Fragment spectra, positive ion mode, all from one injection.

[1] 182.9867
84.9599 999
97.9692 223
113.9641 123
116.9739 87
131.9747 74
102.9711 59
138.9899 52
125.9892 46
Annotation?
Likely inorganic or metal-containing ion. Estimated probability 0.80. Retention 12 s.

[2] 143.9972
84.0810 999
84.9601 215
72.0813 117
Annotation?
No annotation. Retention 13 s.

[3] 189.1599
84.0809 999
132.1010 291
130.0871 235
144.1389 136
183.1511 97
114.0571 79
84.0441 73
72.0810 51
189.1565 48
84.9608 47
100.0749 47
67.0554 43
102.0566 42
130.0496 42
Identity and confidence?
The ion is C9H21N2O2+. A better scan would help confirm this. Estimated probability 0.98. Retention 15 s.
Structure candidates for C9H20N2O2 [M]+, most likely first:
  Nepsilon,nepsilon,nepsilon-trimethyllysine, C[N+](C)(C)CCCCC(N)C(=O)[O-], p=19%
  something else, p=81%
Peak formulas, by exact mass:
  144.1389 C8H18NO+ loss of CH3NO
  130.0871 C6H12NO2+ loss of C3H9N
  100.0749 C5H10NO+ loss of C4H11NO
  84.0809 C5H10N+
  84.0441 C4H6NO+
  72.0810 C4H10N+

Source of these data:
Organism: Acinonyx jubatus
Mass spectrometer: maXis
Preparation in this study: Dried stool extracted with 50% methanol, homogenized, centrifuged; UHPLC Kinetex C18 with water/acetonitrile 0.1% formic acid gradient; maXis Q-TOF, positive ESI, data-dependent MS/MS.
Treatment: pre-transition diet
Health: healthy
Material: feces
Dataset: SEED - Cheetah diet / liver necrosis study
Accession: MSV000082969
